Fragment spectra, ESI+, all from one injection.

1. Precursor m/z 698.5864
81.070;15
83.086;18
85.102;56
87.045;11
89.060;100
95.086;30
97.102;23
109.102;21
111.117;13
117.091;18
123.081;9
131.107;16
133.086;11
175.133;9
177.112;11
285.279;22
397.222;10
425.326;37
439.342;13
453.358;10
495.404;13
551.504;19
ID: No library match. Formula: undetermined. Fragments with one fitting formula: 111.117 C8H15+, 109.102 C8H13+, 97.102 C7H13+, 95.086 C7H11+, 89.060 C4H9O2+, 87.045 C4H7O2+, 85.102 C6H13+, 83.086 C6H11+, 81.070 C6H9+. Retention 439 s.

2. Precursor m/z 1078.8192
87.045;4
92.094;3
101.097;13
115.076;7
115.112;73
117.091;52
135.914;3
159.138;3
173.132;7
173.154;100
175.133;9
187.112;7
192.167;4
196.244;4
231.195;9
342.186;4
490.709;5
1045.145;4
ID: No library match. Formula: undetermined. Fragments with one fitting formula: 115.076 C6H11O2+, 101.097 C6H13O+. Retention 439 s.

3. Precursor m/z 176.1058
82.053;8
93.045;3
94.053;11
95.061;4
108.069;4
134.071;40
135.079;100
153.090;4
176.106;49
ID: Ion formula probably C11H14NO+. The call may need more than this one scan. Retention 440 s.

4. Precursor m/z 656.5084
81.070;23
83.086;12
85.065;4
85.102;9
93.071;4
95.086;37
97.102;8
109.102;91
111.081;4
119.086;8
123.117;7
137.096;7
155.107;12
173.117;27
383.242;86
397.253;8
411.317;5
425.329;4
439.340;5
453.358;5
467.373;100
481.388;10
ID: Ion formula probably C37H70NO8+. Retention 440 s.
Peak formulas, by exact mass: 81.070 C6H9+ | 83.086 C6H11+ | 85.065 C5H9O+ | 85.102 C6H13+ | 95.086 C7H11+ | 97.102 C7H13+ | 109.102 C8H13+ | 119.086 C9H11+ | 123.117 C9H15+ | 137.096 C9H13O+ | 155.107 C9H15O2+ | 173.117 C9H17O3+ | 383.242 C21H35O6+ | 425.329 C25H45O5+ | 453.358 C27H49O5+ | 467.373 C28H51O5+ | 481.388 C29H53O5+

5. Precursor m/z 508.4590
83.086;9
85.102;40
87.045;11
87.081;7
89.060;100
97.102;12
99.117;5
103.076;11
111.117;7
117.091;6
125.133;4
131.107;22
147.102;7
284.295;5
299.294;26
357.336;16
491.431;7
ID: Ion C28H62NO6+, likely [M+NH4]+ of C28H58O6; structure open. Estimated probability 0.89. Retention 440 s.
Structure candidates for C28H58O6 [M+NH4]+, most likely first: CCCCCCCCCCCCCCCCOCC(C)OCC(C)OCCOCCOCCO (in silico): 0.04 | 2-[2-[2-[2-(2-octadecoxyethoxy)ethoxy]ethoxy]ethoxy]ethanol, CCCCCCCCCCCCCCCCCCOCCOCCOCCOCCOCCO: 0.04 | CCCCCCCCCCCCCCCOCC(C)OCC(C)OCC(C)OCCOCCO: 0.04 | none of these: 0.88
Peak formulas, by exact mass: 83.086 C6H11+ | 85.102 C6H13+ | 87.045 C4H7O2+ | 87.081 C5H11O+ | 97.102 C7H13+ | 99.117 C7H15+ | 103.076 C5H11O2+ | 111.117 C8H15+ | 117.091 C6H13O2+ | 131.107 C7H15O2+ | 147.102 C7H15O3+ | 491.431 C28H59O6+

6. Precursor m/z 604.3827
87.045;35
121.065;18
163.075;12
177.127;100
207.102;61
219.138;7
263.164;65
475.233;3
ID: Likely Cc1cc(CCC(=O)OCCOCCOCCOC(=O)CCc2cc(C)c(O)c(C(C)(C)C)c2)cc(C(C)(C)C)c1O (C34H50O8, [M+NH4]+). Class: Benzene and substituted derivatives. Estimated probability 0.85. Retention 441 s.
Structure candidates for C34H50O8 [M+NH4]+, most likely first: Cc1cc(CCC(=O)OCCOCCOCCOC(=O)CCc2cc(C)c(O)c(C(C)(C)C)c2)cc(C(C)(C)C)c1O: 0.85 | none of these: 0.15
Peak formulas, by exact mass: 87.045 C4H7O2+ | 121.065 C8H9O+ | 163.075 C10H11O2+ | 177.127 C12H17O+ from *Cc1cc(C)c(O)c(C(C)(C)C)c1 | 207.102 C12H15O3+ | 219.138 C14H19O2+ from *C(=O)CCc1cc(C)c(O)c(C(C)(C)C)c1 | 263.164 C16H23O3+ from *CCOC(=O)CCc1cc(C)c(O)c(C(C)(C)C)c1

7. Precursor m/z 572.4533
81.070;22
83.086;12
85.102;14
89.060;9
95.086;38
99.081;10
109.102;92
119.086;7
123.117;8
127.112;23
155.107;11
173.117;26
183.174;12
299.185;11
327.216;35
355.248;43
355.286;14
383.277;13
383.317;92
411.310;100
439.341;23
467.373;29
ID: Ion formula probably C32H62NO7+. Retention 441 s.
Peak formulas, by exact mass: 81.070 C6H9+ | 83.086 C6H11+ | 85.102 C6H13+ | 95.086 C7H11+ | 99.081 C6H11O+ | 109.102 C8H13+ | 119.086 C9H11+ | 123.117 C9H15+ | 127.112 C8H15O+ | 155.107 C9H15O2+ | 173.117 C9H17O3+ | 183.174 C12H23O+ | 299.185 C16H27O5+ | 327.216 C18H31O5+ | 355.248 C20H35O5+ | 355.286 C21H39O4+ | 383.317 C23H43O4+ | 411.310 C24H43O5+ | 439.341 C26H47O5+ | 467.373 C28H51O5+

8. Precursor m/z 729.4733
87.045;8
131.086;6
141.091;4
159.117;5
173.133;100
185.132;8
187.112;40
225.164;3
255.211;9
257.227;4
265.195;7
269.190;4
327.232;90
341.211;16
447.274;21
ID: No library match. Ranked ion formulas (unconfirmed): C46H65O7+, score 0.45. Fragments with one fitting formula: 173.133 C13H17+, 131.086 C10H11+, 87.045 C4H7O2+. Retention 441 s.

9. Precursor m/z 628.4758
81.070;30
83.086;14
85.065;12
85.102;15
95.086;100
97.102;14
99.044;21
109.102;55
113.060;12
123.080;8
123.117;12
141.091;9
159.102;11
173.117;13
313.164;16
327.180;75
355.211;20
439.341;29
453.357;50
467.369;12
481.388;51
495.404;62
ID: Ion formula probably C35H66NO8+. Estimated probability 0.50. Retention 441 s.
Peak formulas, by exact mass: 81.070 C6H9+ | 83.086 C6H11+ | 85.065 C5H9O+ | 85.102 C6H13+ | 95.086 C7H11+ | 97.102 C7H13+ | 99.044 C5H7O2+ | 109.102 C8H13+ | 113.060 C6H9O2+ | 123.080 C8H11O+ | 123.117 C9H15+ | 141.091 C8H13O2+ | 159.102 C8H15O3+ | 173.117 C9H17O3+ | 313.164 C16H25O6+ | 327.180 C17H27O6+ | 355.211 C19H31O6+ | 439.341 C26H47O5+ | 453.357 C27H49O5+ | 481.388 C29H53O5+ | 495.404 C30H55O5+

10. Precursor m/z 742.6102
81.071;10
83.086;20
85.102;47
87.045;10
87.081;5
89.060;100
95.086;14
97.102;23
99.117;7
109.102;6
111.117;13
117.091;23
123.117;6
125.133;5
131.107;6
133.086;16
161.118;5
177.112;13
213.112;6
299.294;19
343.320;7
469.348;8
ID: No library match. Formula: undetermined. Fragments with one fitting formula: 123.117 C9H15+, 111.117 C8H15+, 109.102 C8H13+, 99.117 C7H15+, 97.102 C7H13+, 95.086 C7H11+, 89.060 C4H9O2+, 87.045 C4H7O2+, 85.102 C6H13+, 83.086 C6H11+, 81.071 C6H9+. Retention 442 s.

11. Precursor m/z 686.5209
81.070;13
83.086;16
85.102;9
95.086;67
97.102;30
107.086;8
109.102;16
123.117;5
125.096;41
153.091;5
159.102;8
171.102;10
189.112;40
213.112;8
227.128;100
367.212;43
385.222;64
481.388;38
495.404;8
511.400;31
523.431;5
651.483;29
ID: Ion formula probably C38H72NO9+. Retention 442 s.
Peak formulas, by exact mass: 81.070 C6H9+ | 83.086 C6H11+ | 85.102 C6H13+ | 95.086 C7H11+ | 97.102 C7H13+ | 107.086 C8H11+ | 109.102 C8H13+ | 123.117 C9H15+ | 125.096 C8H13O+ | 153.091 C9H13O2+ | 159.102 C8H15O3+ | 171.102 C9H15O3+ | 189.112 C9H17O4+ | 213.112 C11H17O4+ | 227.128 C12H19O4+ | 367.212 C20H31O6+ | 385.222 C20H33O7+ | 481.388 C29H53O5+ | 495.404 C30H55O5+ | 511.400 C30H55O6+ | 651.483 C38H67O8+

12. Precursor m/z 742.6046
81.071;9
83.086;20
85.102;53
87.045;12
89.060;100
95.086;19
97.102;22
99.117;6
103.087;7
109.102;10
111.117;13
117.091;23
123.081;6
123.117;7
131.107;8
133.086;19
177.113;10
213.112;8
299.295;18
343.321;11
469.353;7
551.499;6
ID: Ion C39H84NO11+, likely [M+NH4]+ of C39H80O11; structure open. Class: Organooxygen compounds. Estimated probability 0.81. Retention 442 s.
Peak formulas, by exact mass: 81.071 C6H9+ | 83.086 C6H11+ | 85.102 C6H13+ | 87.045 C4H7O2+ | 95.086 C7H11+ | 97.102 C7H13+ | 99.117 C7H15+ | 109.102 C8H13+ | 111.117 C8H15+ | 117.091 C6H13O2+ | 123.081 C8H11O+ | 123.117 C9H15+ | 131.107 C7H15O2+ | 213.112 C11H17O4+ | 299.295 C19H39O2+ | 343.321 C21H43O3+

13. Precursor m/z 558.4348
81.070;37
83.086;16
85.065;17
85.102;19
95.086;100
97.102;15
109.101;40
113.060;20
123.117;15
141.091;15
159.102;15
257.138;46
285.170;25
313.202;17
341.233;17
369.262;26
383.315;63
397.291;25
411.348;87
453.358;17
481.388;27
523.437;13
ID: Ion formula probably C31H60NO7+. Retention 443 s.
Peak formulas, by exact mass: 81.070 C6H9+ | 83.086 C6H11+ | 85.065 C5H9O+ | 85.102 C6H13+ | 95.086 C7H11+ | 97.102 C7H13+ | 109.101 C8H13+ | 113.060 C6H9O2+ | 123.117 C9H15+ | 141.091 C8H13O2+ | 159.102 C8H15O3+ | 257.138 C13H21O5+ | 285.170 C15H25O5+ | 313.202 C17H29O5+ | 341.233 C19H33O5+ | 383.315 C23H43O4+ | 411.348 C25H47O4+ | 453.358 C27H49O5+ | 481.388 C29H53O5+

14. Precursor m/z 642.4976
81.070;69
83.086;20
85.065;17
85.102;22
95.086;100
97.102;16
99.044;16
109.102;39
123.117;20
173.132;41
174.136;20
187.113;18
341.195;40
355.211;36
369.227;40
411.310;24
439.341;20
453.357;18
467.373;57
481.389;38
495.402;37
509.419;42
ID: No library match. Formula: undetermined. Fragments with one fitting formula: 173.132 C13H17+, 123.117 C9H15+, 109.102 C8H13+, 97.102 C7H13+, 95.086 C7H11+, 85.102 C6H13+, 85.065 C5H9O+, 83.086 C6H11+, 81.070 C6H9+. Retention 444 s.

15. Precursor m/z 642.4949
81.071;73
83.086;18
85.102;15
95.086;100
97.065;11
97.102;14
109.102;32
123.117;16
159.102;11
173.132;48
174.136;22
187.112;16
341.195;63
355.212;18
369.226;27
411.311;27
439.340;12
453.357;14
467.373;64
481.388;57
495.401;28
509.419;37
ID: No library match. Formula: undetermined. Fragments with one fitting formula: 173.132 C13H17+, 123.117 C9H15+, 109.102 C8H13+, 97.102 C7H13+, 97.065 C6H9O+, 95.086 C7H11+, 85.102 C6H13+, 83.086 C6H11+, 81.071 C6H9+. Retention 445 s.

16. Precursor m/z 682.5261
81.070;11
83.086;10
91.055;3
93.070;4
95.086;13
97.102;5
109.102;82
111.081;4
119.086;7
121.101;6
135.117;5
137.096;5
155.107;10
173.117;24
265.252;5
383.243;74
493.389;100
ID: Ion formula probably C39H72NO8+. Retention 445 s.
Peak formulas, by exact mass: 81.070 C6H9+ | 83.086 C6H11+ | 93.070 C7H9+ | 95.086 C7H11+ | 97.102 C7H13+ | 109.102 C8H13+ | 111.081 C7H11O+ | 119.086 C9H11+ | 121.101 C9H13+ | 135.117 C10H15+ | 137.096 C9H13O+ | 155.107 C9H15O2+ | 173.117 C9H17O3+ | 265.252 C18H33O+ | 383.243 C21H35O6+ | 493.389 C30H53O5+

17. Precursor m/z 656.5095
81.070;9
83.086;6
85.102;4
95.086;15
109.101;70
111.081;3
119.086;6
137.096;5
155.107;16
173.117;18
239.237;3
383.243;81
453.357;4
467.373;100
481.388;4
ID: Ion formula probably C37H70NO8+. Retention 446 s.
Peak formulas, by exact mass: 81.070 C6H9+ | 83.086 C6H11+ | 85.102 C6H13+ | 95.086 C7H11+ | 109.101 C8H13+ | 119.086 C9H11+ | 137.096 C9H13O+ | 155.107 C9H15O2+ | 173.117 C9H17O3+ | 383.243 C21H35O6+ | 453.357 C27H49O5+ | 467.373 C28H51O5+

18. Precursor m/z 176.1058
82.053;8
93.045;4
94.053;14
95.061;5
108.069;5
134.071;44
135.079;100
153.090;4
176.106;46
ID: Ion formula probably C11H14NO+. The call may need more than this one scan. Retention 446 s.

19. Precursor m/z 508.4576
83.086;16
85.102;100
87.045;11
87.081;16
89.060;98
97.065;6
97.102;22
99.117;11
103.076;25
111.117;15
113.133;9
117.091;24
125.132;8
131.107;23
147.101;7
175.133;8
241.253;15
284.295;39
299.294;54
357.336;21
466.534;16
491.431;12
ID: Ion C28H62NO6+, likely [M+NH4]+ of C28H58O6; structure open. Class: Organooxygen compounds. Estimated probability 0.89. Retention 446 s.
Peak formulas, by exact mass: 83.086 C6H11+ | 85.102 C6H13+ | 87.045 C4H7O2+ | 87.081 C5H11O+ | 97.065 C6H9O+ | 97.102 C7H13+ | 99.117 C7H15+ | 103.076 C5H11O2+ | 111.117 C8H15+ | 113.133 C8H17+ | 117.091 C6H13O2+ | 125.132 C9H17+ | 131.107 C7H15O2+ | 147.101 C7H15O3+ | 175.133 C9H19O3+ | 241.253 C16H33O+ | 491.431 C28H59O6+

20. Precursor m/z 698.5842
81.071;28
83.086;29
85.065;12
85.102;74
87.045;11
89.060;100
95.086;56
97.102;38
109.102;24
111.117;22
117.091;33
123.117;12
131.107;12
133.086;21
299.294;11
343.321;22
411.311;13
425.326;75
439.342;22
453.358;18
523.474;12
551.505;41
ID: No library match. Formula: undetermined. Fragments with one fitting formula: 123.117 C9H15+, 111.117 C8H15+, 109.102 C8H13+, 97.102 C7H13+, 95.086 C7H11+, 89.060 C4H9O2+, 87.045 C4H7O2+, 85.102 C6H13+, 85.065 C5H9O+, 83.086 C6H11+, 81.071 C6H9+. Retention 446 s.

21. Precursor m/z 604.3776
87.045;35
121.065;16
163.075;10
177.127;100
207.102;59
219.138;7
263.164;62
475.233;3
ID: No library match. Ranked ion formulas (unconfirmed): C41H50NO3+, score 0.16. Fragments with one fitting formula: 87.045 C4H7O2+. Retention 446 s.

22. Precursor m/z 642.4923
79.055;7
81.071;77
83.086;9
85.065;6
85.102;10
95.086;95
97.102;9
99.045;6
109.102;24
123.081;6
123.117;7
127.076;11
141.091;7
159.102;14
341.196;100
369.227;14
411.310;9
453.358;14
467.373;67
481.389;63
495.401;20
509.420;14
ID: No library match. Ranked ion formulas (unconfirmed): C36H68NO8+, score 0.68. Assuming C36H68NO8+: main product ions: 509.420 C31H57O5+, 481.389 C29H53O5+, 467.373 C28H51O5+, 453.358 C27H49O5+, 411.310 C24H43O5+, 369.227 C20H33O6+, 341.196 C18H29O6+, 159.102 C8H15O3+, 141.091 C8H13O2+, 127.076 C7H11O2+, 123.117 C9H15+, 123.081 C8H11O+, 109.102 C8H13+, 99.045 C5H7O2+, 97.102 C7H13+, 95.086 C7H11+, 85.102 C6H13+, 85.065 C5H9O+, 83.086 C6H11+, 81.071 C6H9+, 79.055 C6H7+. Retention 447 s.

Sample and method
MS platform: Q Exactive
Run type: blank
Dataset: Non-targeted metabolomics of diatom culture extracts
Keywords: Diatom, Exometabolome, Environmental Metabolomics
MassIVE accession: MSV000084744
